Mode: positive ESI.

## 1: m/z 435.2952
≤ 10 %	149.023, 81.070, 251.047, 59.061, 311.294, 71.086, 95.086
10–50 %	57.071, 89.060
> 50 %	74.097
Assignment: Fragments with one fitting formula: 89.060 C4H9O2+, 81.070 C6H9+, 74.097 C4H12N+. No confident formula. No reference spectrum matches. Retention time: 0.8 min.

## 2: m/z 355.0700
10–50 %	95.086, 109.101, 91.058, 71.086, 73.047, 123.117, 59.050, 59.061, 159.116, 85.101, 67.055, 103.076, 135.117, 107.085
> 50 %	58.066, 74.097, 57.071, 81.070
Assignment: Likely siloxane background ion. This scan alone may not settle the call. (p = 0.93). Retention time: 0.8 min.

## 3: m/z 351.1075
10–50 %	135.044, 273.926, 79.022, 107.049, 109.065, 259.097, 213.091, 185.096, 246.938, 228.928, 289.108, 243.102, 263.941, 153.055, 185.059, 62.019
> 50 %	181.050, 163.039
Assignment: Fragments with one fitting formula: 153.055 C8H9O3+, 109.065 C7H9O+, 107.049 C7H7O+. No confident formula. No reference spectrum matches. Retention time: 0.9 min.

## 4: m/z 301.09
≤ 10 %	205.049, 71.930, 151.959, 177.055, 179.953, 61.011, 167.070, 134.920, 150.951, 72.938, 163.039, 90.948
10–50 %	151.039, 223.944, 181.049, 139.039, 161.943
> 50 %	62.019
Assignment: Fragments with one fitting formula: 151.039 C8H7O3+, 139.039 C7H7O3+. No confident formula. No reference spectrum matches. Retention time: 0.9 min.

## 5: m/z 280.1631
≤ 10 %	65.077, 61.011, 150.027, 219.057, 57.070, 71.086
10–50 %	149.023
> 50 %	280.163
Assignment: Fragments with one fitting formula: 71.086 C5H11+, 57.070 C4H9+. No confident formula. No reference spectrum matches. Retention time: 1.0 min.

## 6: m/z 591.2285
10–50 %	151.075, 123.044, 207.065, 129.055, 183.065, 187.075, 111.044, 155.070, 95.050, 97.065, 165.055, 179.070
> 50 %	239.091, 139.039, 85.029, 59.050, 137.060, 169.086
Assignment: Fragments with one fitting formula: 155.070 C8H11O3+, 139.039 C7H7O3+, 129.055 C6H9O3+, 123.044 C7H7O2+, 111.044 C6H7O2+, 97.065 C6H9O+, 95.050 C6H7O+, 85.029 C4H5O2+. No confident formula. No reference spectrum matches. Retention time: 1.0 min.

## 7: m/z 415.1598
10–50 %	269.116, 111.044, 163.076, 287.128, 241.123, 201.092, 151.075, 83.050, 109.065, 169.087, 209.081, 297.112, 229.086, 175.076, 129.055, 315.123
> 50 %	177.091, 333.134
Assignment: Fragments with one fitting formula: 129.055 C6H9O3+, 111.044 C6H7O2+, 109.065 C7H9O+, 83.050 C5H7O+. No confident formula. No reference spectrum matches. Retention time: 1.0 min.

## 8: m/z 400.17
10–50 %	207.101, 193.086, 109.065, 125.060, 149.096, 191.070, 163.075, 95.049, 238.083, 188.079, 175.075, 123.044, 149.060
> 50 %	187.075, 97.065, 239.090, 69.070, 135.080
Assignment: Fragments with one fitting formula: 149.096 C10H13O+, 135.080 C9H11O+, 125.060 C7H9O2+, 123.044 C7H7O2+, 109.065 C7H9O+, 97.065 C6H9O+, 95.049 C6H7O+, 69.070 C5H9+. No confident formula. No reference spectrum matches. Retention time: 1.0 min.

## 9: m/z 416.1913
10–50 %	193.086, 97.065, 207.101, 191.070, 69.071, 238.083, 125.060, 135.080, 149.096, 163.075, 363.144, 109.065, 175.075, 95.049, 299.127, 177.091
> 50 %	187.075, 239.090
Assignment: Fragments with one fitting formula: 149.096 C10H13O+, 135.080 C9H11O+, 125.060 C7H9O2+, 109.065 C7H9O+, 97.065 C6H9O+, 95.049 C6H7O+, 69.071 C5H9+. No confident formula. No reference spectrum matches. Retention time: 1.0 min.

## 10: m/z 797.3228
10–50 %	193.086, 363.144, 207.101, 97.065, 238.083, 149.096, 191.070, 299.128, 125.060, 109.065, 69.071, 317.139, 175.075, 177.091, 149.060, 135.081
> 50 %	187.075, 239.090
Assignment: Fragments with one fitting formula: 149.096 C10H13O+, 135.081 C9H11O+, 125.060 C7H9O2+, 109.065 C7H9O+, 97.065 C6H9O+, 69.071 C5H9+. No confident formula. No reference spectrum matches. Retention time: 1.1 min.

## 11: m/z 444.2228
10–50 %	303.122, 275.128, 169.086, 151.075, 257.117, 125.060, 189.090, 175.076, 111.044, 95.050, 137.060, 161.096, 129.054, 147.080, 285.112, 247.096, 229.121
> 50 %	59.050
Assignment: Fragments with one fitting formula: 161.096 C11H13O+, 147.080 C10H11O+, 129.054 C6H9O3+, 125.060 C7H9O2+, 111.044 C6H7O2+, 95.050 C6H7O+. No confident formula. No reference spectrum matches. Retention time: 1.1 min.

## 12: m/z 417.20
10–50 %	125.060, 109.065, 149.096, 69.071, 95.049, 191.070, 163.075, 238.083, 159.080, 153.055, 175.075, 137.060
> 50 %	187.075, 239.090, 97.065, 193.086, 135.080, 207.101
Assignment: Fragments with one fitting formula: 159.080 C11H11O+, 153.055 C8H9O3+, 149.096 C10H13O+, 135.080 C9H11O+, 125.060 C7H9O2+, 109.065 C7H9O+, 97.065 C6H9O+, 95.049 C6H7O+. No confident formula. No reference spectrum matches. Retention time: 1.1 min.

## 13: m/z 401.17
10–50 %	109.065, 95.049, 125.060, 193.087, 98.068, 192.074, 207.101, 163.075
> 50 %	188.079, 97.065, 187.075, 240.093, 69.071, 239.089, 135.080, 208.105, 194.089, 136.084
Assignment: Fragments with one fitting formula: 135.080 C9H11O+, 125.060 C7H9O2+, 109.065 C7H9O+, 97.065 C6H9O+, 95.049 C6H7O+, 69.071 C5H9+. No confident formula. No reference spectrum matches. Retention time: 1.1 min.

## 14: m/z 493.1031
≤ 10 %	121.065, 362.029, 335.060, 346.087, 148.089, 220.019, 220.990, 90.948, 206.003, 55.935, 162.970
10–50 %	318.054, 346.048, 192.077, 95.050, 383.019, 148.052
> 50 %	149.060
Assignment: Fragments with one fitting formula: 121.065 C8H9O+, 95.050 C6H7O+. No confident formula. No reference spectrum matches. Retention time: 1.1 min.

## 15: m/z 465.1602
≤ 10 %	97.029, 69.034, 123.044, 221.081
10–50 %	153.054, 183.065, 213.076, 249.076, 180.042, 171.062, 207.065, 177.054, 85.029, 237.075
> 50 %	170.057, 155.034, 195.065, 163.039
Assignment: Fragments with one fitting formula: 155.034 C7H7O4+, 123.044 C7H7O2+, 97.029 C5H5O2+, 85.029 C4H5O2+, 69.034 C4H5O+. No confident formula. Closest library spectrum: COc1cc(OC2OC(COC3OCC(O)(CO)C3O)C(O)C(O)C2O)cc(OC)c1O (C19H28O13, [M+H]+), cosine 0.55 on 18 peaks; too weak to name it. Retention time: 1.1 min.

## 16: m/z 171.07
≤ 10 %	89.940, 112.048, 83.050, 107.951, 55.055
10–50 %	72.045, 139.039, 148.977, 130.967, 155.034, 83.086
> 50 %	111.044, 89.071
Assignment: Fragments with one fitting formula: 83.086 C6H11+. No confident formula. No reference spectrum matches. Retention time: 1.1 min.

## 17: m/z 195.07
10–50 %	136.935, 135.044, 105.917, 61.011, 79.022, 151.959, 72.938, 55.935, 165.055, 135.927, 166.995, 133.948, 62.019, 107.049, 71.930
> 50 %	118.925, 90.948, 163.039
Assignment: No confident formula. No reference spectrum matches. Retention time: 1.1 min.

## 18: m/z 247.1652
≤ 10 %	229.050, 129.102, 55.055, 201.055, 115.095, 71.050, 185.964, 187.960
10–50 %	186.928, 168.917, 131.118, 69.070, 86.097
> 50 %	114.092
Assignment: Fragments with one fitting formula: 131.118 C6H15N2O+, 129.102 C6H13N2O+, 114.092 C6H12NO+, 86.097 C5H12N+, 69.070 C5H9+. No confident formula. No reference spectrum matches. Retention time: 1.2 min.

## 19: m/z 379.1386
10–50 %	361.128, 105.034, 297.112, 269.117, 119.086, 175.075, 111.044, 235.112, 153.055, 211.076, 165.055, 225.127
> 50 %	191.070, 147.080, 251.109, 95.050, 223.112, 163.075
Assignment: Fragments with one fitting formula: 153.055 C8H9O3+, 147.080 C10H11O+, 119.086 C9H11+, 111.044 C6H7O2+, 95.050 C6H7O+. No confident formula. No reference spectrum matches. Retention time: 1.2 min.

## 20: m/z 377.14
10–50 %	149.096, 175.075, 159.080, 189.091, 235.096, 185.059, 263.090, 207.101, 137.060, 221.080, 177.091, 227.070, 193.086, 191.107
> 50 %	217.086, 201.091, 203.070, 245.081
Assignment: Fragments with one fitting formula: 159.080 C11H11O+, 149.096 C10H13O+. No confident formula. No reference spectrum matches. Retention time: 1.2 min.

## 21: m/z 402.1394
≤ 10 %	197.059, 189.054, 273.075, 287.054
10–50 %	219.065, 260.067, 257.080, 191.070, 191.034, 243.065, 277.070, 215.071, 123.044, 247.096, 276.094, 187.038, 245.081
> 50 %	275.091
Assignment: Fragments with one fitting formula: 123.044 C7H7O2+. No confident formula. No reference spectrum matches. Retention time: 1.2 min.

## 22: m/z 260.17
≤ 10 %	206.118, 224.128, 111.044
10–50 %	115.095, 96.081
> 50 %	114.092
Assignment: Fragments with one fitting formula: 114.092 C6H12NO+, 96.081 C6H10N+. No confident formula. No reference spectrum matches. Retention time: 1.2 min.

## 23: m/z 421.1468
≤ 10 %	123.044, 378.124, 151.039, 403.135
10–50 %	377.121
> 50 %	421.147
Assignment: Fragments with one fitting formula: 123.044 C7H7O2+. No confident formula. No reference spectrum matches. Retention time: 1.2 min.

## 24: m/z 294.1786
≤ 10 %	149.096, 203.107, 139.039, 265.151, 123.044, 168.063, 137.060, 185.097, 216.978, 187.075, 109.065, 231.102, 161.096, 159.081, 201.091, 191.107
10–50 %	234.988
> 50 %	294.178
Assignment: Fragments with one fitting formula: 109.065 C7H9O+. No confident formula. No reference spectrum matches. Retention time: 1.3 min.

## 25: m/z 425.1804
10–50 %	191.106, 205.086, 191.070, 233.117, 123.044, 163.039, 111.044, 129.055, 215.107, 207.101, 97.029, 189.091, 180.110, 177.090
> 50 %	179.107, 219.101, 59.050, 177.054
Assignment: Fragments with one fitting formula: 129.055 C6H9O3+, 123.044 C7H7O2+, 111.044 C6H7O2+, 97.029 C5H5O2+. No confident formula. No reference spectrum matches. Retention time: 1.3 min.

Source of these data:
Species: Euphorbiaceae
Mass spectrometer: Q-Exactive Plus
Preparation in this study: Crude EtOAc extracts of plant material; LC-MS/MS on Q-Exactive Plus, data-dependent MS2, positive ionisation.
Method: Q-Exactive Plus, ddMS2, positive mode
Material: plant crude extract
Extract: ethyl acetate
Setting: New Caledonia
Study: New Caledonian Euphorbiaceae part2
